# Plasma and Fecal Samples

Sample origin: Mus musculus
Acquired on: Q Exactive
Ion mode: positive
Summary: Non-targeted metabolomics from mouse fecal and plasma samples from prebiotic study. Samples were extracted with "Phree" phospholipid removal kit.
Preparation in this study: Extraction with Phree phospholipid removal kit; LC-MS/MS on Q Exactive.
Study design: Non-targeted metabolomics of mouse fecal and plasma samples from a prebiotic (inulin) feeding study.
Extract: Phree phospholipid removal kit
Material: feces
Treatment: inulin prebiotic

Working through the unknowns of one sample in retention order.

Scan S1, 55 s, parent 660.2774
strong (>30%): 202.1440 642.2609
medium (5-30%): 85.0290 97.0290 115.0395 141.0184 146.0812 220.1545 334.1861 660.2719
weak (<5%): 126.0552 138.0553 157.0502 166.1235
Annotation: Small ions: 146.0812 C6H12NO3+, 115.0395 C5H7O3+, 97.0290 C5H5O2+, 85.0290 C4H5O2+.

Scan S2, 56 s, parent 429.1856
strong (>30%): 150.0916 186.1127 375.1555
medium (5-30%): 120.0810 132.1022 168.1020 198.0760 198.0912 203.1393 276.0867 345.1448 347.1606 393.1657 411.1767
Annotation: Ranked ion formulas (unconfirmed): C19H29N2O9+ (score 0.23, explains 96%). Precursor loses H2O to 411.1767, 2 H2O to 393.1657, 3 H2O to 375.1555. Small ions: 150.0916 C9H12NO+, 132.1022 C6H14NO2+, 120.0810 C8H10N+.

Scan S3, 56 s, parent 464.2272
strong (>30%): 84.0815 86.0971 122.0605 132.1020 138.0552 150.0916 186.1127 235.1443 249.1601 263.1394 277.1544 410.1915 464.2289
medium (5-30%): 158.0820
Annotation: Small ions: 158.0820 C7H12NO3+, 150.0916 C9H12NO+, 138.0552 C7H8NO2+, 132.1020 C6H14NO2+, 122.0605 C7H8NO+, 86.0971 C5H12N+, 84.0815 C5H10N+. Possible markers: 86.0971 (leucine or isoleucine immonium), 84.0815 (lysine or pipecolate immonium).

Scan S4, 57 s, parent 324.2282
strong (>30%): 105.0704 [C8H9+] 122.0968 [C8H12N+] 132.1021 [C6H14NO2+] 203.1393 [C9H19N2O3+]
medium (5-30%): 86.0970 [C5H12N+] 120.0811 [C8H10N+] 157.1337 [C8H17N2O+]
weak (<5%): 176.1071 177.0875 185.1286 221.1286 [C12H17N2O2+] 227.1005 239.1760
Annotation: Likely formula C17H29N3O3 ([M+H]+, ion C17H30N3O3+). A better scan would help confirm this. (p = 0.89).
Chance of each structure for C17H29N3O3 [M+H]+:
- COc1cc(CCC(=O)NCCCNCCCCN)ccc1O (in silico) (0.06)
- COc1ccc(CCC(=O)NCCCNCCCCN)cc1O (in silico) (0.03)
- COc1cc(CCC(=O)NCCCCNCCCN)ccc1O (in silico) (0.03)
- something else (0.88)

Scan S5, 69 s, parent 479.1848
strong (>30%): 138.0552 [C7H8NO2+] 168.0658 [C8H10NO3+] 204.0869 [C8H14NO5+]
medium (5-30%): 126.0553 [C6H8NO2+] 144.0658 [C6H10NO3+] 186.0763 [C8H12NO4+]
weak (<5%): 84.0451 [C4H6NO+] 86.0971 96.0449 [C5H6NO+] 98.0606 [C5H8NO+] 164.1072 278.1514 395.1924 425.2039
Annotation: [M+H-H2O]+ of C19H32N2O13; probably (NAG)(NAM)-None, CC(=O)NC1C(OC2C(CO)OC(O)C(NC(C)=O)C2OC(C)C(=O)O)OC(CO)C(O)C1O or a near isomer. Likely class: Organooxygen compounds. (p = 0.82).
Chance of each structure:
- (NAG)(NAM)-None, CC(=O)NC1C(OC2C(CO)OC(O)C(NC(C)=O)C2OC(C)C(=O)O)OC(CO)C(O)C1O as [M+H-H2O]+ (0.43)
- (NAG)(anNAM)-None, CC(=O)NC1C(OC2C3COC(O3)C(NC(C)=O)C2OC(C)C(=O)O)OC(CO)C(O)C1O as [M+H]+ (0.07)
- beta-MurNAc-(1->4)-GlcpNAc, CC(=O)NC1C(O)OC(CO)C(OC2OC(CO)C(O)C(OC(C)C(=O)O)C2NC(C)=O)C1O as [M+H-H2O]+ (0.07)
- CC(=O)NC1C(OC(=O)C(C)OC2C(O)C(CO)OC(O)C2NC(C)=O)OC(CO)C(O)C1O as [M+H-H2O]+ (0.03)
- something else (0.40)

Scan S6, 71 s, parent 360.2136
strong (>30%): 86.0971 [C5H12N+] 185.1650 [C10H21N2O+] 213.1599 [C11H21N2O2+]
medium (5-30%): 84.0814 [C5H10N+] 129.1025 [C6H13N2O+] 130.1062 148.0606 [C5H10NO4+] 247.1288 [C10H19N2O5+] 261.1446 [C11H21N2O5+ (C5H9NO lost)]
weak (<5%): 85.0848 130.0502 162.0551 284.0874 360.2156 [C16H30N3O6+ (precursor)]
Annotation: Tentatively Ile-Val-Glu, CCC(C)C(N)C(=O)NC(C(=O)NC(CCC(=O)O)C(=O)O)C(C)C or a related isomer (C16H29N3O6, [M+H]+). Likely class: Polypeptides. (p = 0.52).
Chance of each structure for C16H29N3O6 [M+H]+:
- Leu-Val-Glu, CC(C)CC(N)C(=O)NC(C(=O)NC(CCC(=O)O)C(=O)O)C(C)C (0.18)
- Ile-Val-Glu, CCC(C)C(N)C(=O)NC(C(=O)NC(CCC(=O)O)C(=O)O)C(C)C (0.09)
- Val-Leu-Glu, CC(C)CC(NC(=O)C(N)C(C)C)C(=O)NC(CCC(=O)O)C(=O)O (0.04)
- something else (0.69)

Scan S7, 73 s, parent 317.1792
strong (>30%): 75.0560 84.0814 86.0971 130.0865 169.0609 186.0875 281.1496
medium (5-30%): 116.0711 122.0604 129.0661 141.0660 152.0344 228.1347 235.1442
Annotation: Small ions: 130.0865 C6H12NO2+, 116.0711 C5H10NO2+, 86.0971 C5H12N+, 84.0814 C5H10N+, 75.0560 C2H7N2O+. Possible markers: 86.0971 (leucine or isoleucine immonium), 84.0814 (lysine or pipecolate immonium).

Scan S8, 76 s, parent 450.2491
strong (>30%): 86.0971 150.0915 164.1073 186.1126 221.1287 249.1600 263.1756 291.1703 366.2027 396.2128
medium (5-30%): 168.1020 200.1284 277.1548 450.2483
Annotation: Small ions: 164.1073 C10H14NO+, 150.0915 C9H12NO+, 86.0971 C5H12N+. Possible markers: 86.0971 (leucine or isoleucine immonium).

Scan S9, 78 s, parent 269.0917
strong (>30%): 153.0409
medium (5-30%): 99.0446 [C5H7O2+] 117.0550 [C5H9O3+] 172.0404 [C5H11NNaO2S+ (C5H7NO lost)] 269.0913 [C10H18N2NaO3S+ (precursor)]
weak (<5%): 81.0342 110.0355 110.0717 138.0528 154.0247 179.1545 199.1077
Annotation: Tentatively Methionylproline, CSCCC(N)C(=O)N1CCCC1C(=O)O or a related isomer (C10H18N2O3S, [M+Na]+). Another ion of the same compound would help confirm this. (p = 0.55)

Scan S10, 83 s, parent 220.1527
strong (>30%): 90.0556 [C3H8NO2+] 202.1439 [C10H20NO3+ (H2O lost)]
medium (5-30%): 105.0704 [C8H9+] 116.0346 [C4H6NO3+] 124.0760 [C7H10NO+ (C3H12O3 lost)] 136.0619 146.0813 [C6H12NO3+ (C4H10O lost)] 184.0970 202.1084 220.1544 [C10H22NO4+ (precursor)]
weak (<5%): 88.1127 [C5H14N+] 142.1227 160.1333 [C8H18NO2+ (C2H4O2 lost)] 176.1071
Annotation: Likely formula C10H21NO4 ([M+H]+, ion C10H22NO4+). (p = 0.86)

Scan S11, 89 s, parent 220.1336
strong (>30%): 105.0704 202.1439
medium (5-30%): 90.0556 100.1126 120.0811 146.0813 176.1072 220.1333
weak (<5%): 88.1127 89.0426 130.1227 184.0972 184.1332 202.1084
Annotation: Tentative composition C13H18NO2+. A better scan would help confirm this. Much of the strong signal is not assigned to this ion.

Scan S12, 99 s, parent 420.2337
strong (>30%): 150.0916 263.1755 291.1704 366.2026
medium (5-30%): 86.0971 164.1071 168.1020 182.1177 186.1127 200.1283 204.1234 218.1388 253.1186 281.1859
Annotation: Precursor loses 3 H2O to 366.2026. Small ions: 150.0916 C9H12NO+, 86.0971 C5H12N+.

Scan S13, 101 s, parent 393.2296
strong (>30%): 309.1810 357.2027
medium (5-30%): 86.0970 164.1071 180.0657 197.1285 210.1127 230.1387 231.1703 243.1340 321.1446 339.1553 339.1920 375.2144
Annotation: Small ions: 86.0970 C5H12N+. Possible markers: 86.0970 (leucine or isoleucine immonium).

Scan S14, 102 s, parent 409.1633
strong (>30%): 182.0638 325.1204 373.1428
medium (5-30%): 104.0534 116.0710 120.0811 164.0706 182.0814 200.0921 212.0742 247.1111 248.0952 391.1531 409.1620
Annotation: Ranked ion formulas (unconfirmed): C16H29N2O8S+ (score 0.36, explains 94%). Precursor loses H2O to 391.1531, 2 H2O to 373.1428, C6H10O5 to 247.1111. Small ions: 120.0811 C8H10N+, 116.0710 C5H10NO2+.

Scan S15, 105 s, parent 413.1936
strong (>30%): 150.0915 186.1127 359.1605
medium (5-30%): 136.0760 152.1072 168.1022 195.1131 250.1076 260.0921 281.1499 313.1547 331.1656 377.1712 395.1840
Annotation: Ranked ion formulas (unconfirmed): C19H29N2O8+ (score 0.13, explains 92%). Small ions: 152.1072 C9H14NO+, 150.0915 C9H12NO+, 136.0760 C8H10NO+.

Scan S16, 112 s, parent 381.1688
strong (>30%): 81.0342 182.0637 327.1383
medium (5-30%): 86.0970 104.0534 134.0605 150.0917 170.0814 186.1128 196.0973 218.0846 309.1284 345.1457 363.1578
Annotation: Ranked ion formulas (unconfirmed): C15H29N2O7S+ (score 0.80, explains 91%). Top candidate: [M+H]+ of C15H28N2O7S. Assuming C15H29N2O7S+: assigned ions: 363.1578 C15H27N2O6S+, 327.1383 C15H23N2O4S+, 309.1284 C15H21N2O3S+, 218.0846 C9H16NO3S+, 196.0973 C10H14NO3+, 186.1128 C9H16NO3+, 182.0637 C9H12NOS+, 170.0814 C8H12NO3+, 150.0917 C9H12NO+, 134.0605 C8H8NO+, 104.0534 C4H10NS+, 86.0970 C5H12N+, 81.0342 C5H5O+. Precursor loses H2O to 363.1578, 3 H2O to 327.1383.

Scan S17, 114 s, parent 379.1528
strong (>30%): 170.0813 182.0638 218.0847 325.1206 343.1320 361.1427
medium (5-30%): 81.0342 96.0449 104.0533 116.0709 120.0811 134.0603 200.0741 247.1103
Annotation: Ranked ion formulas (unconfirmed): C15H27N2O7S+ (score 0.40, explains 96%). Precursor loses H2O to 361.1427, 2 H2O to 343.1320, 3 H2O to 325.1206, C5H8O4 to 247.1103. Small ions: 120.0811 C8H10N+, 116.0709 C5H10NO2+, 96.0449 C5H6NO+, 81.0342 C5H5O+. Possible markers: 120.0811 (phenylalanine immonium).

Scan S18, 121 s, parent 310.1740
strong (>30%): 310.1732 [C13H25N3NaO4+ (precursor)]
medium (5-30%): 84.0815 [C5H10N+] 86.0972 [C5H12N+] 90.0555 [C3H8NO2+] 105.0703 [C8H9+] 125.0712 [C6H9N2O+] 140.0683 [C5H11NNaO2+] 211.0699 [C7H12N2NaO4+ (C6H13N lost)] 211.1054 [C8H16N2NaO3+ (C5H9NO lost)] 292.1555
weak (<5%): 88.0399 [C3H6NO2+] 120.0810 [C8H10N+] 166.0865 [C9H12NO2+] 193.1336 [C11H17N2O+]
Annotation: Likely formula C13H25N3O4 ([M+Na]+, ion C13H25N3NaO4+). A better scan would help confirm this. (p = 0.72)

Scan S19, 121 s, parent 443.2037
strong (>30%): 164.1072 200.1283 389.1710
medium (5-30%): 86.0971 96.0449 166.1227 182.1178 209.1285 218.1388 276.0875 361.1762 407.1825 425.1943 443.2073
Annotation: Ranked ion formulas (unconfirmed): C20H31N2O9+ (score 0.35, explains 93%); C21H35N2O4S2+ (score 0.11, explains 96%). Precursor loses 2 H2O to 407.1825. Small ions: 164.1072 C10H14NO+, 96.0449 C5H6NO+, 86.0971 C5H12N+. Possible markers: 86.0971 (leucine or isoleucine immonium).

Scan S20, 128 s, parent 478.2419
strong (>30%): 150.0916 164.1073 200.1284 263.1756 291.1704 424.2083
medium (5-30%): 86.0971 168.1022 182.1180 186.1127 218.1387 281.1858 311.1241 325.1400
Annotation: Small ions: 164.1073 C10H14NO+, 150.0916 C9H12NO+, 86.0971 C5H12N+.

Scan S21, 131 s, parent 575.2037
strong (>30%): 575.2050 [C22H36N2NaO14+ (precursor)]
medium (5-30%): 226.0686 [C8H13NNaO5+] 244.0786 [C8H15NNaO6+] 282.0949 [C11H17NNaO6+] 372.1266 [C14H23NNaO9+] 485.1744 [C19H30N2NaO11+ (C3H6O3 lost)] 503.1846 [C19H32N2NaO12+ (C3H4O2 lost)]
weak (<5%): 84.0815 [C5H10N+] 86.0970 [C5H12N+] 129.1026 [C6H13N2O+] 138.0546 [C7H8NO2+] 300.1060 [C11H19NNaO7+] 402.1378 [C15H25NNaO10+] 557.1926
Annotation: Tentative composition C22H36N2NaO14+. Another ion of the same compound would help confirm this. (p = 0.74)

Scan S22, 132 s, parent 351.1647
strong (>30%): 75.0560 [C2H7N2O+] 120.0811 [C8H10N+] 129.0661 [C5H9N2O2+] 152.0343 [C7H6NO3+] 169.0609 [C7H9N2O3+] 186.0875 [C7H12N3O3+]
medium (5-30%): 84.0450 [C4H6NO+] 84.0814 [C5H10N+] 86.0971 [C5H12N+] 116.0711 [C5H10NO2+] 141.0660 [C6H9N2O2+] 166.0864 [C9H12NO2+] 231.1134 [C13H15N2O2+] 277.1183 [C14H17N2O4+ (C2H6N2O lost)]
Annotation: [M+H]+ of C16H22N4O5; probably Gly-Gln-Phe, NCC(=O)NC(CCC(N)=O)C(=O)NC(Cc1ccccc1)C(=O)O or a near isomer. Likely class: Carboxylic acids and derivatives. (p = 0.75).
Chance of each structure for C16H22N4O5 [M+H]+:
- Gly-Gln-Phe, NCC(=O)NC(CCC(N)=O)C(=O)NC(Cc1ccccc1)C(=O)O (0.75)
- something else (0.25)

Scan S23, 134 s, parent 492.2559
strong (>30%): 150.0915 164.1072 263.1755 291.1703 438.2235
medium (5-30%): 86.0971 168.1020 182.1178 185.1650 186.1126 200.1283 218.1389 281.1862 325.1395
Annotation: Precursor loses 3 H2O to 438.2235. Small ions: 164.1072 C10H14NO+, 150.0915 C9H12NO+, 86.0971 C5H12N+.

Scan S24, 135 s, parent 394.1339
strong (>30%): 178.0500 [C9H8NO3+] 179.0340 [C9H7O4+] 182.0450 [C8H8NO4+] 196.0607 [C9H10NO4+] 310.1842 316.1026 [C13H18NO8+ (C2H6O3 lost)] 358.2057
medium (5-30%): 86.0971 [C5H12N+] 144.0810 [C10H10N+] 150.0551 [C8H8NO2+] 238.0711 298.0924 [C13H16NO7+ (C2H8O4 lost)] 358.1128 [C15H20NO9+ (2 H2O lost)] 376.1232 [C15H22NO10+ (H2O lost)]
Annotation: Likely formula C15H23NO11 ([M+H]+, ion C15H24NO11+). A better scan would help confirm this. (p = 0.72).
Chance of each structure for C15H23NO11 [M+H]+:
- CC(=O)NC1C(O)CC(O)(C(=O)O)OC1C(OC(C)=O)C(O)COC(C)=O (0.17)
- CC(=O)NC1C(O)CC(O)(C(=O)O)OC1C(O)C(COC(C)=O)OC(C)=O (0.05)
- CC(=O)NC(C(O)CC(=O)C(=O)O)C(O)C(OC(C)=O)C(O)COC(C)=O (0.03)
- something else (0.75)

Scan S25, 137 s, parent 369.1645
strong (>30%): 122.0604 [C7H8NO+] 315.1342 [C17H19N2O4+ (3 H2O lost)]
medium (5-30%): 120.0812 [C8H10N+] 124.0760 [C7H10NO+] 140.0708 [C7H10NO2+] 158.0814 [C7H12NO3+] 166.0865 [C9H12NO2+] 237.1232 [C12H17N2O3+] 244.0969 [C14H14NO3+] 247.1078 [C13H15N2O3+] 269.1287 [C16H17N2O2+] 287.1390 [C16H19N2O3+ (CH6O4 lost)] 333.1444 [C17H21N2O5+ (2 H2O lost)] 351.1554 [C17H23N2O6+ (H2O lost)]
Annotation: Tentative composition C17H25N2O7+. (p = 0.59)

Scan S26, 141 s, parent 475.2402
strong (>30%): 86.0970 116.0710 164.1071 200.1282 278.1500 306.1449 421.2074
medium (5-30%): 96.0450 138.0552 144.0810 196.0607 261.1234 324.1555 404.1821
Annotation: Ranked ion formulas (unconfirmed): C20H35N4O9+ (score 0.10, explains 88%). Small ions: 144.0810 C10H10N+, 138.0552 C7H8NO2+, 116.0710 C5H10NO2+, 96.0450 C5H6NO+, 86.0970 C5H12N+. Possible markers: 86.0970 (leucine or isoleucine immonium).

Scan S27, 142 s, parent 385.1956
strong (>30%): 385.1959 [C16H30N2NaO7+ (precursor)]
medium (5-30%): 86.0971 [C5H12N+] 110.0718 116.0708 [C5H10NO2+] 120.0811 [C8H10N+] 182.0791 [C7H13NNaO3+] 225.1715 226.1038 253.1520 [C11H22N2NaO3+] 272.1107 [C10H19NNaO6+] 286.1262 [C11H21NNaO6+ (C5H9NO lost)] 295.1629 [C13H24N2NaO4+ (C3H6O3 lost)] 331.1291 349.1746
Annotation: Tentative composition C16H30N2NaO7+. (p = 0.54)

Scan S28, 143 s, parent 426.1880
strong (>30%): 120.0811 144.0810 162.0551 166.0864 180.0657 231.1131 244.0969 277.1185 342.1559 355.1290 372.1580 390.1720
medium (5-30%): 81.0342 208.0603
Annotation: Ranked ion formulas (unconfirmed): C19H28N3O8+ (score 0.32, explains 89%). Precursor loses 3 H2O to 372.1580. Small ions: 144.0810 C10H10N+, 120.0811 C8H10N+, 81.0342 C5H5O+. Possible markers: 120.0811 (phenylalanine immonium).

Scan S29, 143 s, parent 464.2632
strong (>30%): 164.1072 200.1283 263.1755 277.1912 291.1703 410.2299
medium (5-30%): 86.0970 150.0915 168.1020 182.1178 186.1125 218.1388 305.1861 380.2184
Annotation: Small ions: 164.1072 C10H14NO+, 150.0915 C9H12NO+, 86.0970 C5H12N+. Possible markers: 86.0970 (leucine or isoleucine immonium).
